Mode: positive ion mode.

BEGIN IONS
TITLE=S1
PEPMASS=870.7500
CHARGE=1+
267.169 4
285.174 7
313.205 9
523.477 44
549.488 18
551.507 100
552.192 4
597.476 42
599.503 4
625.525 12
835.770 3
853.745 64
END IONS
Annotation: The ion is C55H100NO6+. Eluted at 66.5 min.

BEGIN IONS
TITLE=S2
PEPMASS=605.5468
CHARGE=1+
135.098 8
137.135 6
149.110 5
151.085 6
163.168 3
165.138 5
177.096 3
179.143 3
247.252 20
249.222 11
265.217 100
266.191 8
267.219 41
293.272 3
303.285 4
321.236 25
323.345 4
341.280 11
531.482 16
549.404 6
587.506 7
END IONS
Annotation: The ion is C39H73O4+. This scan alone may not settle the call. Eluted at 66.6 min.

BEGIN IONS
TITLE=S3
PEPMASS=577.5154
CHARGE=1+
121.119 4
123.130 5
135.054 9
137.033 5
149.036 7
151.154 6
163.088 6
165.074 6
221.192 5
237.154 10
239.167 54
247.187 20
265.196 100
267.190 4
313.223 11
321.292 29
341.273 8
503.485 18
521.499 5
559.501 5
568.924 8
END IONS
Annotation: The ion is C37H69O4+. This scan alone may not settle the call. Eluted at 66.6 min.

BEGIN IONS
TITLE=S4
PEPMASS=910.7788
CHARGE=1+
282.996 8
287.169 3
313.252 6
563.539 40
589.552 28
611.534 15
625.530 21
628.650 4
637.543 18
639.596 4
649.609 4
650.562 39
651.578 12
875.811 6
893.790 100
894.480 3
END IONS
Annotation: Best ion formula, uncertain: C58H104NO6+. Eluted at 66.6 min.

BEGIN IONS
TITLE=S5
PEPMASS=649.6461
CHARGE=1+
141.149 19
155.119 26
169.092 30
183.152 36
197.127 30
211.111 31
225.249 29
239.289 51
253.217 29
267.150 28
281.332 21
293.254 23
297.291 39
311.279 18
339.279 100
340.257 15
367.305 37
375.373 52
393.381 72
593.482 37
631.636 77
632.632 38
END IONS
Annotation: Losses from the precursor: H2O to 631.636. Eluted at 66.6 min.

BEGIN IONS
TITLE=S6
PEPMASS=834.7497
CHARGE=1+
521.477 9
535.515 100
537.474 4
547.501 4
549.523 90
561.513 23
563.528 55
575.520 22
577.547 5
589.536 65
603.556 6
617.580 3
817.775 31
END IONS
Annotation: The ion is C52H100NO6+. This scan alone may not settle the call. Eluted at 66.7 min.

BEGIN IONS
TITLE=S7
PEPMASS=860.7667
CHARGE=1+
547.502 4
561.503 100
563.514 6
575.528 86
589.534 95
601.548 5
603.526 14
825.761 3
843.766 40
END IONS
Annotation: The ion is C54H102NO6+. This scan alone may not settle the call. Eluted at 66.7 min.

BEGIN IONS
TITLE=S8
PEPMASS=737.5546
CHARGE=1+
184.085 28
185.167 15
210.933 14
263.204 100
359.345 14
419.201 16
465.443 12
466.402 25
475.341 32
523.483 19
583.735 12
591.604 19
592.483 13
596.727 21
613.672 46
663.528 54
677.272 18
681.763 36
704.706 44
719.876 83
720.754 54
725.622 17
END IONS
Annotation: Best ion formula, uncertain: C42H78N2O6P+. This scan alone may not settle the call. Much of the strong signal is not assigned to this ion. Eluted at 66.8 min.

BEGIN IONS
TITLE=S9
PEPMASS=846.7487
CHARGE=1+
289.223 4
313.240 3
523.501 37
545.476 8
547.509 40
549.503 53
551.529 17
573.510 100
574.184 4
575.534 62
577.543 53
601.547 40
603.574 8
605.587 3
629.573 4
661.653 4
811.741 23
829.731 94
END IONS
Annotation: Best ion formula, uncertain: C53H100NO6+. Eluted at 66.8 min.

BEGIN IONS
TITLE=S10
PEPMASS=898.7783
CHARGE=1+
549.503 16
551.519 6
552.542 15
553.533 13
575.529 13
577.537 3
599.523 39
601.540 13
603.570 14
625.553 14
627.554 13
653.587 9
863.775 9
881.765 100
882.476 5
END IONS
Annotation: Best ion formula, uncertain: C57H104NO6+. This scan alone may not settle the call. Eluted at 66.9 min.

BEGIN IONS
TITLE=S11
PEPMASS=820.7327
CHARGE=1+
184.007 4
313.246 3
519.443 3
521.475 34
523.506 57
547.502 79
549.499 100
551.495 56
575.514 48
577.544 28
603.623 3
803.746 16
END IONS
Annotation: Best ion formula, uncertain: C51H98NO6+. Eluted at 66.9 min.

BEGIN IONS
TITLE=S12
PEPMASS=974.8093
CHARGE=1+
311.205 4
313.286 3
625.543 19
627.575 22
629.566 89 C38H77O6+
631.541 3
649.560 9
651.614 4
653.584 15 C44H77O3+
673.613 3
675.615 12 C43H81NO4+•
701.570 15 C44H77O6+
939.841 8
957.794 100
END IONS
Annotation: Best ion formula, uncertain: C63H108NO6+. Eluted at 67.0 min.

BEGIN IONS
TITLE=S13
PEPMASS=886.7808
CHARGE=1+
282.984 7
563.533 9
573.494 6
575.500 7 C37H67O4+
577.516 26 C37H69O4+
587.520 91 C35H71O6+
588.127 4
589.555 58
601.546 73
603.555 14 C36H75O6+
613.541 7
615.549 15
627.572 5
851.805 12
869.776 100 C56H103NO5+•
END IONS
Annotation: Best ion formula, uncertain: C56H104NO6+. This scan alone may not settle the call. Eluted at 67.1 min.

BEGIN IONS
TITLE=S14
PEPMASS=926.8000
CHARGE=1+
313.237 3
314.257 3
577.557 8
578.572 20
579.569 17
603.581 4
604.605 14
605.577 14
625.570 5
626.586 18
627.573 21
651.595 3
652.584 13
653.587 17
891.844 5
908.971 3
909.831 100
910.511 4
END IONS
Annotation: Best ion formula, uncertain: C59H106NO6+. The selected precursor is its M+2 isotope peak. Eluted at 67.3 min.

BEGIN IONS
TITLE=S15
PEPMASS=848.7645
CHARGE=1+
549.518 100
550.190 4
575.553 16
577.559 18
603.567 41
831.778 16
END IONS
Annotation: The ion is C53H102NO6+. This scan alone may not settle the call. Much of the strong signal is not assigned to this ion. Eluted at 67.3 min.

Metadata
Sample origin: Homo sapiens
Acquired on: LTQ Orbitrap Velos
Study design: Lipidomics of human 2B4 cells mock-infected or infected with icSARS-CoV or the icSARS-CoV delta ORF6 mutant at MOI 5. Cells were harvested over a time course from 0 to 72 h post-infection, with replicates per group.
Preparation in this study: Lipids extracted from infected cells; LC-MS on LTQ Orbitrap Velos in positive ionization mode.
This injection: dose: MOI 5; method: lipidomics, positive ionization, LTQ Orbitrap Velos; material: cells; strain: 2B4; time: 36 h post-infection; treatment: mock infection
Data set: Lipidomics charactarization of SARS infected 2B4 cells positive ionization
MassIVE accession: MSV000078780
